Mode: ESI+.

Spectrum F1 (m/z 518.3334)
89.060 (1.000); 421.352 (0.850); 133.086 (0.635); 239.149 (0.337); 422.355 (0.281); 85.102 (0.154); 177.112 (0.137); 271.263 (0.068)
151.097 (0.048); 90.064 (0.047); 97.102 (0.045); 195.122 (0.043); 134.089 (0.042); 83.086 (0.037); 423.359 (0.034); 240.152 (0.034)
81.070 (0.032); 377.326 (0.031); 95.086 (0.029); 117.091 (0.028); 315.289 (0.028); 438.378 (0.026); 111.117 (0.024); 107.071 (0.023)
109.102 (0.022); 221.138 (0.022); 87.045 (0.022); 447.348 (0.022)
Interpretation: [M+NH4]+ of C23H48O9S; a weak lead is CCCCCCCCCCCCCOCCOCCOCCOCCOCCOS(=O)(=O)O or something close to it. Class: Organic sulfuric acids and derivatives. RT 339 s.
Structure candidates for C23H48O9S [M+NH4]+, most likely first: CCCCCCCCCCCCCOCCOCCOCCOCCOCCOS(=O)(=O)O (69%) | not listed (31%)
Annotated peaks: 421.352 = C23H49O6+ (H3NO3S lost) | 271.263 = C17H35O2+ | 239.149 = C10H23O6+ | 195.122 = C8H19O5+ | 177.112 = C8H17O4+ | 151.097 = C6H15O4+ | 133.086 = C6H13O3+ | 97.102 = C7H13+ | 89.060 = C4H9O2+ | 85.102 = C6H13+

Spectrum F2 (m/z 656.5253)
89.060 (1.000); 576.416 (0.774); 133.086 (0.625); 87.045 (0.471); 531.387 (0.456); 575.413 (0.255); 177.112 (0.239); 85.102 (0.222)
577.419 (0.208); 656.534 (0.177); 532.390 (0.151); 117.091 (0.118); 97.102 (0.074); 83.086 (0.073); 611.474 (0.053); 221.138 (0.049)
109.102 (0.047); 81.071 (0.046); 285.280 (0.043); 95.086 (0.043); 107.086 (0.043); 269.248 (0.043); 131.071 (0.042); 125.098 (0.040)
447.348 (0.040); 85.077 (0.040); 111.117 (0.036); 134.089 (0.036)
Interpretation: Small ions: 133.086 C6H13O3+, 117.091 C6H13O2+, 97.102 C7H13+, 89.060 C4H9O2+, 87.045 C4H7O2+, 85.102 C6H13+, 83.086 C6H11+. RT 346 s.

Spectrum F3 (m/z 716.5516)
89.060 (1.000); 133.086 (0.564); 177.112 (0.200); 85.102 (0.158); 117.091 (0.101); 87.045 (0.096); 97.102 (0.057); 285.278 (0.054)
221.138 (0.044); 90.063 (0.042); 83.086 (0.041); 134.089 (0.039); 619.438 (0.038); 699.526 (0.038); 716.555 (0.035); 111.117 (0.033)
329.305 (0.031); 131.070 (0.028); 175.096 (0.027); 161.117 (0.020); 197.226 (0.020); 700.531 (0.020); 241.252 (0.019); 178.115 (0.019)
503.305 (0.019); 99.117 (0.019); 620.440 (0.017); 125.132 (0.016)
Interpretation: [M+NH4]+ of C36H74O12; a weak lead is CCCCCCCCCCCCCCOCCOCCOCCOCCOCCOCCOCCOCCOCCOCCOCCO or something close to it. Class: Organooxygen compounds. RT 345 s.
Structure candidates for C36H74O12 [M+NH4]+, most likely first: CCCCCCCCCCCCCCOCCOCCOCCOCCOCCOCCOCCOCCOCCOCCOCCO (69%) | not listed (31%)
Annotated peaks: 716.555 = precursor | 285.278 = C18H37O2+ | 221.138 = C10H21O5+ | 177.112 = C8H17O4+ | 133.086 = C6H13O3+ | 117.091 = C6H13O2+ | 97.102 = C7H13+ | 89.060 = C4H9O2+ | 87.045 = C4H7O2+ | 85.102 = C6H13+ | 83.086 = C6H11+

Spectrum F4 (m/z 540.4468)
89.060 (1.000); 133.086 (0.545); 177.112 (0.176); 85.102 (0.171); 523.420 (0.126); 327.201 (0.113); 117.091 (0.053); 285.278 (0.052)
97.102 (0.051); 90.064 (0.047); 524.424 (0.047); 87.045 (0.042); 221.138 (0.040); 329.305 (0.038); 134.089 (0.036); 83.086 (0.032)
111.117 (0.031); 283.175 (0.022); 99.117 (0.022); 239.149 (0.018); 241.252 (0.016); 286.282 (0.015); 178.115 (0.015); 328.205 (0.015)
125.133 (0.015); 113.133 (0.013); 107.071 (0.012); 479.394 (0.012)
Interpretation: [M+NH4]+ of C28H58O8; a weak lead is CCCCCCCCCCCCCCOCCOCCOCCOCCOCCOCCOCCO or something close to it. Class: Organooxygen compounds. RT 347 s.
Structure candidates for C28H58O8 [M+NH4]+, most likely first: CCCCCCCCCCCCCCOCCOCCOCCOCCOCCOCCOCCO (53%) | not listed (47%)
Annotated peaks: 523.420 = C28H59O8+ (NH3 lost) | 327.201 = C14H31O8+ | 285.278 = C18H37O2+ | 117.091 = C6H13O2+ | 97.102 = C7H13+ | 87.045 = C4H7O2+ | 85.102 = C6H13+

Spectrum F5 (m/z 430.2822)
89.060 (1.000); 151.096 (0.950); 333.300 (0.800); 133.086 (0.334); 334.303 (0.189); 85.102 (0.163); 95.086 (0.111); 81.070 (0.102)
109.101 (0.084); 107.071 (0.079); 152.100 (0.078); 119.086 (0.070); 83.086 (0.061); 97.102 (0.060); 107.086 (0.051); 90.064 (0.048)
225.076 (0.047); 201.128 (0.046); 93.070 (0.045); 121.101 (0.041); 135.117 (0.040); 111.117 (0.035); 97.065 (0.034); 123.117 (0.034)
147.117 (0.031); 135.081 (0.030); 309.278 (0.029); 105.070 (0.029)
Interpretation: Small ions: 133.086 C6H13O3+, 119.086 C9H11+, 109.101 C8H13+, 107.086 C8H11+, 107.071 C4H11O3+, 97.102 C7H13+, 95.086 C7H11+, 89.060 C4H9O2+, 85.102 C6H13+, 83.086 C6H11+, 81.070 C6H9+. RT 338 s.

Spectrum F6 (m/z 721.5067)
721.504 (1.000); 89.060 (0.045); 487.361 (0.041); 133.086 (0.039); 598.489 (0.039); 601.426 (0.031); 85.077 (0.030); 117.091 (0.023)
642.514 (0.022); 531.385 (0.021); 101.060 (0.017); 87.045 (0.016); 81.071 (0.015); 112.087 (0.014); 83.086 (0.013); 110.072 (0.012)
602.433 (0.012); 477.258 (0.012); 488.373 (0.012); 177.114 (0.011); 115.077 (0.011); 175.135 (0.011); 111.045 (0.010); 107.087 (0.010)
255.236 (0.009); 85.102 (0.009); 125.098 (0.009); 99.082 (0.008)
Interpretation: Best ion formula, uncertain: C36H74NaO12+. This ion alone may not settle the call. RT 345 s.

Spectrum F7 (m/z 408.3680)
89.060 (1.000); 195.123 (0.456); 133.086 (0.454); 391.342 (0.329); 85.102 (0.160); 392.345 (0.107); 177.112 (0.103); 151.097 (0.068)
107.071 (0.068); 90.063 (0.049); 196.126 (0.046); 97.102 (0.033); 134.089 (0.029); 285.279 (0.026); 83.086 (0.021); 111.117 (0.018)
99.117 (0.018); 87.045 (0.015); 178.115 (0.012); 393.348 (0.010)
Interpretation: [M+NH4]+ of C22H46O5; a weak lead is 2-[2-[2-(2-tetradecoxyethoxy)ethoxy]ethoxy]ethanol, CCCCCCCCCCCCCCOCCOCCOCCOCCO or something close to it. Class: Organooxygen compounds. RT 347 s.
Structure candidates for C22H46O5 [M+NH4]+, most likely first: 2-[2-[2-(2-tetradecoxyethoxy)ethoxy]ethoxy]ethanol, CCCCCCCCCCCCCCOCCOCCOCCOCCO (69%) | not listed (31%)
Annotated peaks: 391.342 = C22H47O5+ (NH3 lost) | 195.123 = C8H19O5+ | 151.097 = C6H15O4+ | 107.071 = C4H11O3+ | 85.102 = C6H13+

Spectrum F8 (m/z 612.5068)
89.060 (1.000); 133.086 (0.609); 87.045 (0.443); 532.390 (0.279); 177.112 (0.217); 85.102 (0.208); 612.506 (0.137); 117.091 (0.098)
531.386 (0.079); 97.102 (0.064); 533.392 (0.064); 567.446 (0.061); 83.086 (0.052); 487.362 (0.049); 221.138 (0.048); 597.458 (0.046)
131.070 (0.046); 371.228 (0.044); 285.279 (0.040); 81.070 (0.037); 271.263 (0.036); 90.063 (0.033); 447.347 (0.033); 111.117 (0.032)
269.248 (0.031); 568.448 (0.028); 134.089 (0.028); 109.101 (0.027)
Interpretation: Likely formula C32H66O9 ([M+NH4]+, ion C32H70NO9+). RT 347 s.
Structure candidates for C32H66O9 [M+NH4]+, most likely first: CCCCCCCCCCCCCCCCOCCOCCOCCOCCOCCOCCOCCOCCO (49%) | not listed (51%)
Annotated peaks: 612.506 = precursor | 567.446 = C30H63O9+ (C2H7N lost) | 371.228 = C16H35O9+ | 285.279 = C18H37O2+ | 131.070 = C6H11O3+ | 117.091 = C6H13O2+ | 97.102 = C7H13+ | 87.045 = C4H7O2+ | 85.102 = C6H13+ | 83.086 = C6H11+

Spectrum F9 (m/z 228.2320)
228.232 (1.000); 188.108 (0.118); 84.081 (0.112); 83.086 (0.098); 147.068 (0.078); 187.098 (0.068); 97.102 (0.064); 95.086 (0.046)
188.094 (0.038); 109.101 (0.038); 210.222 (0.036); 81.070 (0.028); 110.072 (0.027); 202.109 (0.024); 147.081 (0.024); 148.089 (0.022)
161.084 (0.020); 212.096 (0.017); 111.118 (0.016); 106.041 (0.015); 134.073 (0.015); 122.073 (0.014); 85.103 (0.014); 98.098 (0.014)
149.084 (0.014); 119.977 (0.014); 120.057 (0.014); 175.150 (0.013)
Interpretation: Likely formula C14H29NO ([M+H]+, ion C14H30NO+). RT 346 s.

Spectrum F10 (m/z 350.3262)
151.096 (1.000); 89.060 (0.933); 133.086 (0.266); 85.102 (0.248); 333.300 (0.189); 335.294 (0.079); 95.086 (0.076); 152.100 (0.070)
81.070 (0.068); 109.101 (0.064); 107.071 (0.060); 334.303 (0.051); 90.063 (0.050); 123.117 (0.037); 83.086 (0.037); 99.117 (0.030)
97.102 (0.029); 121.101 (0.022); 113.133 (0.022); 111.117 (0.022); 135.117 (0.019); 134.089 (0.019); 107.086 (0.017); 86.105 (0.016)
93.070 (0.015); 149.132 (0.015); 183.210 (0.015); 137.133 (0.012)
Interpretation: [M+NH4]+ of C19H40O4; a weak lead is 2-[2-(2-tridecoxyethoxy)ethoxy]ethanol, CCCCCCCCCCCCCOCCOCCOCCO or something close to it. Class: Organooxygen compounds. RT 337 s.
Structure candidates for C19H40O4 [M+NH4]+, most likely first: 2-[2-(2-tridecoxyethoxy)ethoxy]ethanol, CCCCCCCCCCCCCOCCOCCOCCO (57%) | not listed (43%)
Annotated peaks: 333.300 = C19H41O4+ (NH3 lost) | 151.096 = C6H15O4+ | 109.101 = C8H13+ | 107.071 = C4H11O3+ | 95.086 = C7H11+ | 85.102 = C6H13+ | 81.070 = C6H9+

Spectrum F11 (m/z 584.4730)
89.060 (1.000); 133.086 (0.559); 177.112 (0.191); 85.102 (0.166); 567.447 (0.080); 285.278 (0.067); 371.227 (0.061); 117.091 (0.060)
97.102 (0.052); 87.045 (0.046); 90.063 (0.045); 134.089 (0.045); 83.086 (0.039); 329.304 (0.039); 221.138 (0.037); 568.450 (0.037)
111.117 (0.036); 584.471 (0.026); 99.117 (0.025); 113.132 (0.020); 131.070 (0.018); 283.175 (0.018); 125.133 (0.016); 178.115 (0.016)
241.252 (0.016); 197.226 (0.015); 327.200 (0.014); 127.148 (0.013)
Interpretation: [M+NH4]+ of C30H62O9; a weak lead is CCCCCCCCCCCCCCOCCOCCOCCOCCOCCOCCOCCOCCO or something close to it. Class: Organooxygen compounds. RT 347 s.
Structure candidates for C30H62O9 [M+NH4]+, most likely first: CCCCCCCCCCCCCCOCCOCCOCCOCCOCCOCCOCCOCCO (65%) | not listed (35%)
Annotated peaks: 584.471 = precursor | 567.447 = C30H63O9+ (NH3 lost) | 371.227 = C16H35O9+ | 285.278 = C18H37O2+ | 177.112 = C8H17O4+ | 133.086 = C6H13O3+ | 117.091 = C6H13O2+ | 97.102 = C7H13+ | 89.060 = C4H9O2+ | 87.045 = C4H7O2+ | 85.102 = C6H13+

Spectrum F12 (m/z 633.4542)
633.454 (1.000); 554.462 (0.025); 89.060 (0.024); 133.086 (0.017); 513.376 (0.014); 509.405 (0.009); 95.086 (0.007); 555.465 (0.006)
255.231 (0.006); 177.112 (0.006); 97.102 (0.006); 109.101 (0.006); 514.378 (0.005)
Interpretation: Likely formula C32H66O10 ([M+Na]+, ion C32H66NaO10+). Class: Organooxygen compounds. This ion alone may not settle the call. RT 345 s.
Annotated peaks: 633.454 = precursor | 513.376 = C27H54NaO7+ | 509.405 = C27H57O8+ | 255.231 = C16H31O2+ | 177.112 = C8H17O4+ | 133.086 = C6H13O3+ | 109.101 = C8H13+ | 97.102 = C7H13+ | 95.086 = C7H11+ | 89.060 = C4H9O2+

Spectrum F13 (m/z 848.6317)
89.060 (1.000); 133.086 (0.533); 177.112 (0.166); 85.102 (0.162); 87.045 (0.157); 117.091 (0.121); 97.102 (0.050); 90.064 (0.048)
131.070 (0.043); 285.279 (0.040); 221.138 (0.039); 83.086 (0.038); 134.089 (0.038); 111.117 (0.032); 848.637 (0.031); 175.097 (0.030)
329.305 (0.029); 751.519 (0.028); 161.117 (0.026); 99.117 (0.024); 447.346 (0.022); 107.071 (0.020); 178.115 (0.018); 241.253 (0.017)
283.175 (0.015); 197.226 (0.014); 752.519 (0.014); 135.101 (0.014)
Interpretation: Likely formula C42H86O15 ([M+NH4]+, ion C42H90NO15+). Class: Organooxygen compounds. RT 343 s.
Structure candidates for C42H86O15 [M+NH4]+, most likely first: CCCCCCCCCCCCCCOCCOCCOCCOCCOCCOCCOCCOCCOCCOCCOCCOCCOCCOCCO (47%) | not listed (53%)
Annotated peaks: 848.637 = precursor | 285.279 = C18H37O2+ | 177.112 = C8H17O4+ | 133.086 = C6H13O3+ | 131.070 = C6H11O3+ | 117.091 = C6H13O2+ | 97.102 = C7H13+ | 89.060 = C4H9O2+ | 87.045 = C4H7O2+ | 85.102 = C6H13+

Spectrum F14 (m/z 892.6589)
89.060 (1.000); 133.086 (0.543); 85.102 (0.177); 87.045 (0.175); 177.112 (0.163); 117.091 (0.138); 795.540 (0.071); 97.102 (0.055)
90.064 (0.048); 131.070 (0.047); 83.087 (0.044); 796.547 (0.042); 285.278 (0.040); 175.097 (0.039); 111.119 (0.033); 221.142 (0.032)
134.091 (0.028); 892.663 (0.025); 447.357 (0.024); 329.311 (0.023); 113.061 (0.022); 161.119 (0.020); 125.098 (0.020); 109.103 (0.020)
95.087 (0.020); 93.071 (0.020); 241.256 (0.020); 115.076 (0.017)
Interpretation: [M+NH4]+ of C44H90O16; a weak lead is CCCCCCCCCCCCCCOCCOCCOCCOCCOCCOCCOCCOCCOCCOCCOCCOCCOCCOCCOCCO or something close to it. RT 343 s.
Structure candidates for C44H90O16 [M+NH4]+, most likely first: CCCCCCCCCCCCCCOCCOCCOCCOCCOCCOCCOCCOCCOCCOCCOCCOCCOCCOCCOCCO (33%) | not listed (67%)
Annotated peaks: 892.663 = precursor | 177.112 = C8H17O4+ | 133.086 = C6H13O3+ | 131.070 = C6H11O3+ | 117.091 = C6H13O2+ | 97.102 = C7H13+ | 89.060 = C4H9O2+ | 87.045 = C4H7O2+ | 85.102 = C6H13+

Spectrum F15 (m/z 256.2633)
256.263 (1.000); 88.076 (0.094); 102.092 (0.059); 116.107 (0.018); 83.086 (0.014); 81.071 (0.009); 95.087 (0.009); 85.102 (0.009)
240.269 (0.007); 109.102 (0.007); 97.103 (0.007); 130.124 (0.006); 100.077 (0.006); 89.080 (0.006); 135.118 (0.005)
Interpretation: Likely Palmitamide, CCCCCCCCCCCCCCCC(N)=O or a close isomer (C16H33NO, [M+H]+). Class: Fatty Acyls. RT 342 s.
Structure candidates for C16H33NO [M+H]+, most likely first: Palmitamide, CCCCCCCCCCCCCCCC(N)=O (78%) | not listed (22%)
Annotated peaks: 256.263 = precursor | 116.107 = C6H14NO+ | 109.102 = C8H13+ | 102.092 = C5H12NO+ | 88.076 = C4H10NO+ | 85.102 = C6H13+ | 83.086 = C6H11+

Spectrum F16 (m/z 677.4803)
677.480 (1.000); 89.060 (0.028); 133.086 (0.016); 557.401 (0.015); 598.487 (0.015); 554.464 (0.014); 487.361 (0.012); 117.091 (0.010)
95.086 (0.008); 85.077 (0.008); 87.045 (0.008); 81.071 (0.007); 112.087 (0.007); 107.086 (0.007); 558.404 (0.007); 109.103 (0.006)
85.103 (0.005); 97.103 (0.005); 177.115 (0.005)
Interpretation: Best ion formula, uncertain: C34H70NaO11+. This ion alone may not settle the call. RT 345 s.
Annotated peaks: 677.480 = precursor | 557.401 = C29H58NaO8+ | 487.361 = C25H52NaO7+ | 133.086 = C6H13O3+ | 117.091 = C6H13O2+ | 107.086 = C8H11+ | 95.086 = C7H11+ | 89.060 = C4H9O2+ | 81.071 = C6H9+

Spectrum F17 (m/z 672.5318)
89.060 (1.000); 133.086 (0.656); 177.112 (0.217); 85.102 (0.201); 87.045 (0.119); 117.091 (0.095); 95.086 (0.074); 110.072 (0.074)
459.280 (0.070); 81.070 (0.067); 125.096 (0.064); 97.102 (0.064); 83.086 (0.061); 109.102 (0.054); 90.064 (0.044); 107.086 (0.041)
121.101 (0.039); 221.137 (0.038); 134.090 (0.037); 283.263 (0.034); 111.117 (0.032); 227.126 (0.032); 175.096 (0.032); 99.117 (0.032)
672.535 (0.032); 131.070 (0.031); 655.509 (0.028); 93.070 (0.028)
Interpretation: Small ions: 133.086 C6H13O3+, 117.091 C6H13O2+, 109.102 C8H13+, 97.102 C7H13+, 95.086 C7H11+, 89.060 C4H9O2+, 87.045 C4H7O2+, 85.102 C6H13+, 83.086 C6H11+, 81.070 C6H9+. RT 341 s.

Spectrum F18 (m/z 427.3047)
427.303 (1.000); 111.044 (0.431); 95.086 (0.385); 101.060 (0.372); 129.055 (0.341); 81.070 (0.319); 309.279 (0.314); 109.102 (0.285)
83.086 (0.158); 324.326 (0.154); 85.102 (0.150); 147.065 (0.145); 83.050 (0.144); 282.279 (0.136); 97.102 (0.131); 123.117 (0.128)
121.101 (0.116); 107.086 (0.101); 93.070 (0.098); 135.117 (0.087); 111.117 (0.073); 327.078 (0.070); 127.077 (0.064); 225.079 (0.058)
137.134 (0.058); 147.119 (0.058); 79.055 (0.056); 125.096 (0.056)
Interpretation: Ranked ion formulas (unconfirmed): C24H43O6+ (score 0.77, explains 91%). The first would be C24H42O6 as [M+H]+. If C24H43O6+: fragments: 309.279 C20H37O2+, 147.065 C6H11O4+, 135.117 C10H15+, 129.055 C6H9O3+, 123.117 C9H15+, 121.101 C9H13+, 111.117 C8H15+, 111.044 C6H7O2+, 109.102 C8H13+, 107.086 C8H11+, 101.060 C5H9O2+, 97.102 C7H13+, 95.086 C7H11+, 93.070 C7H9+, 85.102 C6H13+, 83.086 C6H11+, 83.050 C5H7O+, 81.070 C6H9+, 79.055 C6H7+. RT 339 s.

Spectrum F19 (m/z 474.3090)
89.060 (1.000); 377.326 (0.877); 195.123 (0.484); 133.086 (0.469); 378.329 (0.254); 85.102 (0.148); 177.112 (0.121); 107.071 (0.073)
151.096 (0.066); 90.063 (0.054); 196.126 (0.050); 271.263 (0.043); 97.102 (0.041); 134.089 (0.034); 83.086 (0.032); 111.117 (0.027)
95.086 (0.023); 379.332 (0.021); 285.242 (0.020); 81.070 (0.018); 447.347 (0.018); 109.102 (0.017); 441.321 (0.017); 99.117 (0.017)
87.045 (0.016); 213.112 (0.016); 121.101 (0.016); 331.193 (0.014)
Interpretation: [M+NH4]+ of C21H44O8S; a weak lead is CCCCCCCCCCCCCOCCOCCOCCOCCOS(=O)(=O)O or something close to it. Class: Organic sulfuric acids and derivatives. RT 338 s.
Structure candidates for C21H44O8S [M+NH4]+, most likely first: CCCCCCCCCCCCCOCCOCCOCCOCCOS(=O)(=O)O (62%) | not listed (38%)
Annotated peaks: 377.326 = C21H45O5+ (H3NO3S lost) | 271.263 = C17H35O2+ | 195.123 = C8H19O5+ | 177.112 = C8H17O4+ | 151.096 = C6H15O4+ | 133.086 = C6H13O3+ | 107.071 = C4H11O3+ | 97.102 = C7H13+ | 89.060 = C4H9O2+ | 85.102 = C6H13+

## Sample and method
Listed for the study as a whole: Homo sapiens, environmental samples
Mass spectrometer: Orbitrap (Q-Exactive)
Study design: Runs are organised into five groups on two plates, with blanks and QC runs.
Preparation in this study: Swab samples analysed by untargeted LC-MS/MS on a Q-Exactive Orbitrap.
Material: swab
